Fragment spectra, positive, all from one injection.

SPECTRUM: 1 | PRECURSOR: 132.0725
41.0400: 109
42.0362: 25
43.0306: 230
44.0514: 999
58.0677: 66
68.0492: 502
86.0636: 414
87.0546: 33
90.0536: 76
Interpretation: Formula: undetermined. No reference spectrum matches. Observed at 333 s.

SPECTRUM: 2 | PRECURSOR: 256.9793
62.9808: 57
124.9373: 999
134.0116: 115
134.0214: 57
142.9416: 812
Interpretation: Reads as inorganic or metal-containing ion. Estimated probability 0.80. Observed at 333 s.

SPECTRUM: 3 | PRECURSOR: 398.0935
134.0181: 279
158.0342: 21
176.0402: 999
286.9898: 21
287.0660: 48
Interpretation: Formula: undetermined. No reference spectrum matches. Observed at 333 s.

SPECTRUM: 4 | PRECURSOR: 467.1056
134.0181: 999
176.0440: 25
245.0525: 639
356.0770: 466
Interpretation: Ranked ion formulas (unconfirmed): C18H19N4O11+ (score 0.10, explains 100%). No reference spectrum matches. Observed at 333 s.

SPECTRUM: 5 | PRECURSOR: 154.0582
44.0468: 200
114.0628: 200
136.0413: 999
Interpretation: Ion formula C4H9N3NaO2+; adduct and structure open. This ion alone may not settle the call. Some main peaks are unassigned, so the spectrum may be mixed. Observed at 334 s.

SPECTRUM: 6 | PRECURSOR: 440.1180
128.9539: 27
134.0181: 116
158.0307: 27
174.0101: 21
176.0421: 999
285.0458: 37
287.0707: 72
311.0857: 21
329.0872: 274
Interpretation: Formula: undetermined. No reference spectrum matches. Observed at 334 s.

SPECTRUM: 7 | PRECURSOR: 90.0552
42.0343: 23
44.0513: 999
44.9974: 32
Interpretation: Ion formula C3H8NO2+; adduct and structure open. Possibly formed in the source. Observed at 334 s.

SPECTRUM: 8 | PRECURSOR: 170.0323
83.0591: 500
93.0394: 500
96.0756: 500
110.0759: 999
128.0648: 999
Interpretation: Ion formula C4H9KN3O2+; adduct and structure open. This ion alone may not settle the call. Observed at 335 s.

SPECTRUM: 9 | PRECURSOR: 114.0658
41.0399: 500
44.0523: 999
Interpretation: Ion formula C4H8N3O+; adduct and structure open. This ion alone may not settle the call. Some main peaks are unassigned, so the spectrum may be mixed. Observed at 335 s.

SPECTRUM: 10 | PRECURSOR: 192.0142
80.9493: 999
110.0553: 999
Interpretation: Ion formula C4H8KN3NaO2+; adduct and structure open. This ion alone may not settle the call. Observed at 335 s.

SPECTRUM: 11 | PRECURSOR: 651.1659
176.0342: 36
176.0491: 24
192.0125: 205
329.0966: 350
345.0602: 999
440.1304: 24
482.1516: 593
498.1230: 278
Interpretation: Ranked ion formulas (unconfirmed): C28H31N2O16+ (score 0.22, explains 94%). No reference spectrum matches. Observed at 336 s.

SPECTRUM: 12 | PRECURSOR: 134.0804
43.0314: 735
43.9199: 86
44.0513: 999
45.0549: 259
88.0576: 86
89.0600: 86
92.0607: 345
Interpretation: Ion formula C5H12NO3+; adduct and structure open. Some main peaks are unassigned, so the spectrum may be mixed. The spectrum may be mixed. Observed at 336 s.

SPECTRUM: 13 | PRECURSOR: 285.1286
136.0491: 999
154.0615: 102 [C6H8N3O2+ (C2H10N3NaO2 lost)]
Interpretation: Ion formula probably C8H18N6NaO4+. Estimated probability 0.65. Observed at 337 s.
Possible structures for C4H9N3O2 [2M+Na]+ (probability): 3-Guanidinopropionic acid, NC(N)=NCCC(=O)O 23% | other 77%

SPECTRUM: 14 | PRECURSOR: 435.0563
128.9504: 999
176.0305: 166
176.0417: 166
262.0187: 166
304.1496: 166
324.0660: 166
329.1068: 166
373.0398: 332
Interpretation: Ranked ion formulas (unconfirmed): C12H20KN4O9S+ (score 0.13, explains 90%). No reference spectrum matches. Observed at 337 s.

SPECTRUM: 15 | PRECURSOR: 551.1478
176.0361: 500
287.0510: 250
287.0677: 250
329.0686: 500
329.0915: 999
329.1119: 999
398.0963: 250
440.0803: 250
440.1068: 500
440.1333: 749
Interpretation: Ranked ion formulas (unconfirmed): C24H27N2O13+ (score 0.10, explains 100%). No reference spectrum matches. Observed at 337 s.

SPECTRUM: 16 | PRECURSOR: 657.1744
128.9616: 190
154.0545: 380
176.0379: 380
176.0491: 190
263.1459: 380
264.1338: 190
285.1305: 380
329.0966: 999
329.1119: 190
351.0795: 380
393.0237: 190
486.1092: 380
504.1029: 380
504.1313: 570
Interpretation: Formula: undetermined. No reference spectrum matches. Observed at 337 s.

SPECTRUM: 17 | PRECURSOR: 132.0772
43.0286: 227
44.0495: 999 [C2H6N+ (C2H4N2O2 lost)]
90.0547: 47 [C3H8NO2+ (CH2N2 lost)]
Interpretation: Tentatively Creatine, CN(CC(=O)O)C(=N)N (C4H9N3O2, [M+H]+). Estimated probability 0.54. Observed at 338 s.
Possible structures for C4H9N3O2 [M+H]+ (probability): Creatine, CN(CC(=O)O)C(=N)N 54% | other 46%

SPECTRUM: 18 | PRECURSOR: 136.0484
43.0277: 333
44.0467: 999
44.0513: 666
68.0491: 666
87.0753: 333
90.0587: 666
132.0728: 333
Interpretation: Ion formula probably C4H7N3NaO+. This ion alone may not settle the call. Some main peaks are unassigned, so the spectrum may be mixed. Observed at 338 s.

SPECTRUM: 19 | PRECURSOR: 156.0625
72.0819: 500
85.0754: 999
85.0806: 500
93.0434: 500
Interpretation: Ion formula C5H11NNaO3+; adduct and structure open. This ion alone may not settle the call. Some main peaks are unassigned, so the spectrum may be mixed. Observed at 339 s.

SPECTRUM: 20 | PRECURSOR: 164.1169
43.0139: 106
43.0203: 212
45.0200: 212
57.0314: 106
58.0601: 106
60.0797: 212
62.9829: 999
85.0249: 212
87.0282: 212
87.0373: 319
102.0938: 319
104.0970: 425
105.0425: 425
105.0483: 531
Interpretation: Mass differences fit C3H9N to 105.0425, C2H4O2 to 104.0970. Formula: undetermined. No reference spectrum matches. The spectrum may be mixed. Observed at 340 s.

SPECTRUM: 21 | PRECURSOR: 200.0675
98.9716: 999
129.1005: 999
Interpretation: Likely formula C7H15NO3 ([M+K]+, ion C7H15KNO3+). This ion alone may not settle the call. Estimated probability 0.76. Observed at 340 s.

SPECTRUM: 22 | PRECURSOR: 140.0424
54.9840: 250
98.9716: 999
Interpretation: Ion formula C3H7N3NaO2+; adduct and structure open. This ion alone may not settle the call. Some main peaks are unassigned, so the spectrum may be mixed. Observed at 341 s.

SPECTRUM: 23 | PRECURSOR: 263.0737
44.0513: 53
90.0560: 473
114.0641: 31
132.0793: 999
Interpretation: Ranked ion formulas (unconfirmed): C9H12N4NaO4+ (score 0.09, explains 69%). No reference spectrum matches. The spectrum may be mixed. Observed at 341 s.

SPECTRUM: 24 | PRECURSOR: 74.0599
42.0088: 500
43.0240: 500
44.0495: 999 [C2H6N+ (CH2O lost)]
45.0295: 500
45.0351: 500
56.0488: 500 [C3H6N+ (H2O lost)]
57.0336: 500 [C3H5O+ (NH3 lost)]
59.0396: 500
Interpretation: Likely formula C3H7NO ([M+H]+, ion C3H8NO+). Estimated probability 0.77. Observed at 342 s.
Possible structures for C3H7NO [M+H]+ (probability): Aminoacetone, CC(=O)CN 30% | N-Methylacetamide, CNC(C)=O 14% | Propanamide, CCC(N)=O 13% | Acetone oxime, CC(C)=NO 6% | other 37%

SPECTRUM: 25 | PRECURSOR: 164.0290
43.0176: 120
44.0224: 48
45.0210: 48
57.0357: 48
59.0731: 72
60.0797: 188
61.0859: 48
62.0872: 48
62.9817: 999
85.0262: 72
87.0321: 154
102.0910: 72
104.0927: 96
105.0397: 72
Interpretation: Formula: undetermined. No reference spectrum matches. Observed at 342 s.

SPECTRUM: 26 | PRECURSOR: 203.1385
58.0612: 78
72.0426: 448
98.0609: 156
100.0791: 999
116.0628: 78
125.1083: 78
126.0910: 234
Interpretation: Ion formula C9H19N2O3+; adduct and structure open. This ion alone may not settle the call. Some main peaks are unassigned, so the spectrum may be mixed. Observed at 342 s.

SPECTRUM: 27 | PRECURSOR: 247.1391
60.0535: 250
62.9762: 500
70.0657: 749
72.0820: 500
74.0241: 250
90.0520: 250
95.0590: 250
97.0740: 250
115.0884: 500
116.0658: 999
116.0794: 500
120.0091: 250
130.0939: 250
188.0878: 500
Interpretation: Ion formula probably C9H19N4O4+. A better scan would help confirm this. Observed at 342 s.

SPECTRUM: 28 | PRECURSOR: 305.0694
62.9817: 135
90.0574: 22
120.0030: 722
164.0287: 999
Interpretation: Ranked ion formulas (unconfirmed): C13H13N4O3S+ (score 0.26, explains 79%). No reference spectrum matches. Observed at 342 s.

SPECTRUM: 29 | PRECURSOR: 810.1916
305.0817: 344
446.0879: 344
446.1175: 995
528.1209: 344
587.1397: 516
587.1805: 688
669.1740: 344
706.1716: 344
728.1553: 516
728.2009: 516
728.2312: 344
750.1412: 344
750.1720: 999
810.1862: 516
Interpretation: Mass differences fit C2H4O2 to 750.1720, C2H8NO4P to 669.1740. Formula: undetermined. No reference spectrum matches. Observed at 343 s.

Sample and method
Species: Homo sapiens
Instrument: ABI Sciex 6600 TripleTOF
Strain: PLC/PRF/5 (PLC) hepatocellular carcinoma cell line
Material: Cultured cells
Genotype: wild type
Sample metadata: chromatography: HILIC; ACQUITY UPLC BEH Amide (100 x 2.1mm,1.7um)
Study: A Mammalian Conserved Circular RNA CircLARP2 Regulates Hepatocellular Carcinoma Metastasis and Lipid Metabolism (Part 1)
